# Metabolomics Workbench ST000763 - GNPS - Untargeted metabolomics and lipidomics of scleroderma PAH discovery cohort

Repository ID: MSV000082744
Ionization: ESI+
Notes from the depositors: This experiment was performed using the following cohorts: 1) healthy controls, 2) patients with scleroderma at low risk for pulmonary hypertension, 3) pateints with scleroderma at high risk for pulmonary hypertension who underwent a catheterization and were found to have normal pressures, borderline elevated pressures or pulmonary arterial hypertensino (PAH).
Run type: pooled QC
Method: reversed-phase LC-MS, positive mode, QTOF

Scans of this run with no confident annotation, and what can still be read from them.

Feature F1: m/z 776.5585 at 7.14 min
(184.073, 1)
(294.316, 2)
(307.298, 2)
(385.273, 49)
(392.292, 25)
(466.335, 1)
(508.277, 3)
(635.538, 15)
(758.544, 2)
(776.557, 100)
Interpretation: Tentatively the lipid PE O-40:7 (C45H78NO7P, [M+H]+). (p = 0.51).
Annotated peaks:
- 385.273 = C25H37O3+
- 635.538 = C43H71O3+ loss of C2H8NO4P
- 776.557 = C45H79NO7P+ (precursor)

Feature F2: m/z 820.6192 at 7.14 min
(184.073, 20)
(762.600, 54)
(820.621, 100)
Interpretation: Tentative composition C48H87NO7P+. A better scan would help confirm this.

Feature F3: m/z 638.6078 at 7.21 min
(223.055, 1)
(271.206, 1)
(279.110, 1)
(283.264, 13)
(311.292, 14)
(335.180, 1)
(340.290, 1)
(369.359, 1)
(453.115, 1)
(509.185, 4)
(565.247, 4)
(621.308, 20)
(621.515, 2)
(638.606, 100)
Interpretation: Tentative composition C40H80NO4+.

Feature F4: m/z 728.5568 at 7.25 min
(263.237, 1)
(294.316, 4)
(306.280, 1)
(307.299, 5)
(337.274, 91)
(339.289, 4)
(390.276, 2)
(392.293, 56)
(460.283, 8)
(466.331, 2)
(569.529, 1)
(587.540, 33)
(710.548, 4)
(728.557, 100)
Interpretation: Tentatively the lipid PE O-36:3 (C41H78NO7P, [M+H]+). (p = 0.52).
Annotated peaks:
- 294.316 = C20H40N+
- 307.299 = C21H39O+
- 337.274 = C21H37O3+
- 339.289 = C21H39O3+
- 460.283 = C23H43NO6P+
- 587.540 = C39H71O3+ loss of C2H8NO4P
- 710.548 = C41H77NO6P+ loss of H2O
- 728.557 = C41H79NO7P+ (precursor)

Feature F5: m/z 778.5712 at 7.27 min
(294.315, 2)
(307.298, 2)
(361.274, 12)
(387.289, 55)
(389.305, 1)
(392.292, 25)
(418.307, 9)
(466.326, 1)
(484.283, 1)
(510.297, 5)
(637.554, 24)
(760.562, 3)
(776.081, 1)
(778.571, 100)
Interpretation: Tentatively the lipid PE O-40:6 (C45H80NO7P, [M+H]+). (p = 0.55).
Annotated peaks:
- 361.274 = C23H37O3+
- 387.289 = C25H39O3+
- 418.307 = C22H45NO4P+
- 510.297 = C27H45NO6P+
- 637.554 = C43H73O3+ loss of C2H8NO4P
- 760.562 = C45H79NO6P+ loss of H2O
- 778.571 = C45H81NO7P+ (precursor)

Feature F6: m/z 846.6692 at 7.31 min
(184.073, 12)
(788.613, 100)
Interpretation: Tentative composition C46H93N3O8P+. Another ion of the same compound would help confirm this. (p = 0.55).
Annotated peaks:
- 184.073 = C5H15NO4P+
- 788.613 = C44H87NO8P+ loss of C2H6N2

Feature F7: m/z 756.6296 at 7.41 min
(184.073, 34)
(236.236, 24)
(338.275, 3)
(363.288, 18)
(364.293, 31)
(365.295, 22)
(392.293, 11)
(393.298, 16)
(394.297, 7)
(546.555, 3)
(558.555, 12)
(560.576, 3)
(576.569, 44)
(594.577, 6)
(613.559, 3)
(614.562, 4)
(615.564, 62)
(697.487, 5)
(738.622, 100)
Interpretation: Precursor loses H2O to 738.622, C6H12O6 to 576.569.

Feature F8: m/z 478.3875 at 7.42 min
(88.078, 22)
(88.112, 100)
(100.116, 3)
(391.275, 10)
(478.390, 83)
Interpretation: Tentative composition C29H52NO4+. (p = 0.87).
Annotated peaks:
- 88.112 = C5H14N+
- 478.390 = C29H52NO4+ (precursor)

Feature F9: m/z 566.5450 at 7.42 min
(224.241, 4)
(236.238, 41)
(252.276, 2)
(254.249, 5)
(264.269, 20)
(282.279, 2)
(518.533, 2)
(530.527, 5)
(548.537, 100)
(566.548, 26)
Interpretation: Tentatively the lipid Cer 36:1;O2 (C36H71NO3, [M+H]+). (p = 0.63).
Annotated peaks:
- 236.238 = C16H30N+
- 264.269 = C18H34N+
- 530.527 = C36H68NO+ loss of 2 H2O
- 548.537 = C36H70NO2+ loss of H2O
- 566.548 = C36H72NO3+ (precursor)

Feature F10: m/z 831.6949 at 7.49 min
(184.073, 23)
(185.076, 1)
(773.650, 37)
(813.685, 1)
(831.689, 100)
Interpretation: Likely the lipid SM 42:1;O3 (C47H95N2O7P, [M+H]+). A better scan would help confirm this. (p = 0.77).
Annotated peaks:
- 184.073 = C5H15NO4P+
- 773.650 = C44H90N2O6P+ loss of C3H6O
- 831.689 = C47H96N2O7P+ (precursor)

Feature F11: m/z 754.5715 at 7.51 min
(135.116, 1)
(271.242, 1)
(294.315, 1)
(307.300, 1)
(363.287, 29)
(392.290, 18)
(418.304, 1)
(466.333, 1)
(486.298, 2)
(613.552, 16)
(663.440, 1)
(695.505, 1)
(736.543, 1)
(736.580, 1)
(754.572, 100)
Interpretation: Tentatively the lipid PE O-38:4 (C43H80NO7P, [M+H]+). (p = 0.60).
Annotated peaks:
- 294.315 = C20H40N+
- 307.300 = C21H39O+
- 363.287 = C23H39O3+
- 392.290 = C20H43NO4P+
- 486.298 = C25H45NO6P+
- 613.552 = C41H73O3+ loss of C2H8NO4P
- 754.572 = C43H81NO7P+ (precursor)

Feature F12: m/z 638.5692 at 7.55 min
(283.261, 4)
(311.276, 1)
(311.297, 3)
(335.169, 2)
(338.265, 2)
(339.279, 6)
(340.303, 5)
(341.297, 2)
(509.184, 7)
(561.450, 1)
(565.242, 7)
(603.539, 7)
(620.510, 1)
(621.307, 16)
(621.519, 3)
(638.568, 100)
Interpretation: The ion is C39H76NO5+. A better scan would help confirm this.

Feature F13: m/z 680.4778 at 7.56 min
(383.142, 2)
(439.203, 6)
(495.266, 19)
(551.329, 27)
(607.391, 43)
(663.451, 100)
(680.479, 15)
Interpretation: [M+NH4]+ of C42H63O4P, probably Tris(2,4-di-tert-butylphenyl)phosphate, CC(C)(C)c1ccc(OP(=O)(Oc2ccc(C(C)(C)C)cc2C(C)(C)C)Oc2ccc(C(C)(C)C)cc2C(C)(C)C)c(C(C)(C)C)c1. Class: Organic phosphoric acids and derivatives. (p = 0.73).
Annotated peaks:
- 439.203 = C26H32O4P+
- 495.266 = C30H40O4P+ loss of C12H27N
- 551.329 = C34H48O4P+ loss of C8H19N
- 607.391 = C38H56O4P+ loss of C4H11N
- 663.451 = C42H64O4P+ loss of NH3
- 680.479 = C42H67NO4P+ (precursor)
Ranked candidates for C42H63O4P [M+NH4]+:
- Tris(2,4-di-tert-butylphenyl)phosphate, CC(C)(C)c1ccc(OP(=O)(Oc2ccc(C(C)(C)C)cc2C(C)(C)C)Oc2ccc(C(C)(C)C)cc2C(C)(C)C)c(C(C)(C)C)c1: 0.73
- tris(3,5-ditert-butylphenyl) phosphate, CC(C)(C)c1cc(OP(=O)(Oc2cc(C(C)(C)C)cc(C(C)(C)C)c2)Oc2cc(C(C)(C)C)cc(C(C)(C)C)c2)cc(C(C)(C)C)c1: 0.04
- not listed: 0.23

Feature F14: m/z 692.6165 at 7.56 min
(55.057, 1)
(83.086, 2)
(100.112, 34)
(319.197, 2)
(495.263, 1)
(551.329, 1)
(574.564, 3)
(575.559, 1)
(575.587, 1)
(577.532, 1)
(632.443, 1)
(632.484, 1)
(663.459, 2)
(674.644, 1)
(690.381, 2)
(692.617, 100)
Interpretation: Ion C43H82NO5+, likely [M+H]+ of C43H81NO5; structure open. (p = 0.80).
Annotated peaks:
- 83.086 = C6H11+
- 100.112 = C6H14N+
- 692.617 = C43H82NO5+ (precursor)

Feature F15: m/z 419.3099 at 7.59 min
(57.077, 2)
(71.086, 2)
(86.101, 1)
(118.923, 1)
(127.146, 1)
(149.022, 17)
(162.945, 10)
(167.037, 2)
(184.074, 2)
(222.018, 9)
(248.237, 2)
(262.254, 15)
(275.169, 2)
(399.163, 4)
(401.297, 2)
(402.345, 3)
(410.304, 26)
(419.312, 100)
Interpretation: Tentative composition C24H44NaO4+. A better scan would help confirm this.

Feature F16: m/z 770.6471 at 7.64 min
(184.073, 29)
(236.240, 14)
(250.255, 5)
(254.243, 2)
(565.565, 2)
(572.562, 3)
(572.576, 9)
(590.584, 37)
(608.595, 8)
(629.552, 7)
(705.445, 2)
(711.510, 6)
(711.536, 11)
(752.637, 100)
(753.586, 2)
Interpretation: Likely the lipid HexCer 39:1;O2 (C45H87NO8, [M+H]+). (p = 0.89).
Annotated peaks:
- 184.073 = C9H12O4+•
- 572.576 = C39H74NO+ loss of C6H14O7
- 590.584 = C39H76NO2+ loss of C6H12O6
- 608.595 = C39H78NO3+ loss of C6H10O5
- 752.637 = C45H86NO7+ loss of H2O

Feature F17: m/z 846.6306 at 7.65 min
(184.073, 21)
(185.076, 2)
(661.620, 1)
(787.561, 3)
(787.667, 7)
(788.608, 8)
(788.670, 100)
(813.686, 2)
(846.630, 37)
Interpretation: Tentative composition C48H90NNaO7P+. A better scan would help confirm this. Some main peaks are unassigned, so the spectrum may be mixed.

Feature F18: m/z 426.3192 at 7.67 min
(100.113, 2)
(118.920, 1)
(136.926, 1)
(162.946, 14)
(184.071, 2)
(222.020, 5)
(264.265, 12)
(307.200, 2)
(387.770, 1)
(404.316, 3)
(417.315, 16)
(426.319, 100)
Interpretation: Precursor loses C6H10O5 to 264.265. Small ions: 100.113 C6H14N+.

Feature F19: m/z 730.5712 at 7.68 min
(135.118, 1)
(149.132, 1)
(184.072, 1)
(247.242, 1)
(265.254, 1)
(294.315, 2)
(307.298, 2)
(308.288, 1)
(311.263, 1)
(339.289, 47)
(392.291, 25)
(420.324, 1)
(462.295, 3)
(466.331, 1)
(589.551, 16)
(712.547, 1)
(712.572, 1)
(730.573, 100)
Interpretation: Tentatively the lipid PE O-36:2 (C41H80NO7P, [M+H]+). (p = 0.55).
Annotated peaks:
- 294.315 = C20H40N+
- 307.298 = C21H39O+
- 339.289 = C21H39O3+
- 392.291 = C20H43NO4P+
- 462.295 = C23H45NO6P+
- 589.551 = C39H73O3+ loss of C2H8NO4P
- 730.573 = C41H81NO7P+ (precursor)
